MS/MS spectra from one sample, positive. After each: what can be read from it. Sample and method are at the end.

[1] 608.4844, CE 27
81.069 [575] [C6H9+] / 95.085 [730] [C7H11+] / 125.095 [509] [C8H13O+] / 147.116 [485] [C11H15+]
277.214 [903] [C18H29O2+] / 279.230 [676] [C18H31O2+] / 387.323 [999] [C26H43O2+] / 459.343 [507]
555.438 [559] [C36H59O4+ loss of 2 H2O + NH3] / 573.448 [511] [C36H61O5+ loss of H2O + NH3]
Best ion formula, uncertain: C36H66NO6+. Another ion of the same compound would help confirm this. (p = 0.72). It comes off at 6.9 min.

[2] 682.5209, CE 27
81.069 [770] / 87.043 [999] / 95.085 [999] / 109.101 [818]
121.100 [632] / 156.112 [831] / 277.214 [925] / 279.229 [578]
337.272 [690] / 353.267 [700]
By mass alone: 109.101 C8H13+, 95.085 C7H11+, 87.043 C4H7O2+, 81.069 C6H9+. Candidate ion formulas, none certain: C39H72NO8+ (94% of fragment height). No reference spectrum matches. It comes off at 6.9 min.

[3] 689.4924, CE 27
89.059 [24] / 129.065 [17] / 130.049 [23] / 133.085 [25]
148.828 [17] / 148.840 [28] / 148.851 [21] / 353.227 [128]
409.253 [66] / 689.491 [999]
C39H70NaO8+; most likely C39H70O8 as [M+Na]+. No structure assigned. This scan alone may not settle the call. (p = 0.89). It comes off at 6.9 min.

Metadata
Organism or sample type: Helicoverpa armigera
MS platform: Thermo Fusion Tribrid Orbitrap
Study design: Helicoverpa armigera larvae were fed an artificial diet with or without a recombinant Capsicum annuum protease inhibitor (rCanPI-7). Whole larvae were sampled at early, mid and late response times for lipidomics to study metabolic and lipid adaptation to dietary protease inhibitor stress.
Method: positive mode
Material: whole larvae
Medium: artificial diet
Time: mid response (12-24 h)
Treatment: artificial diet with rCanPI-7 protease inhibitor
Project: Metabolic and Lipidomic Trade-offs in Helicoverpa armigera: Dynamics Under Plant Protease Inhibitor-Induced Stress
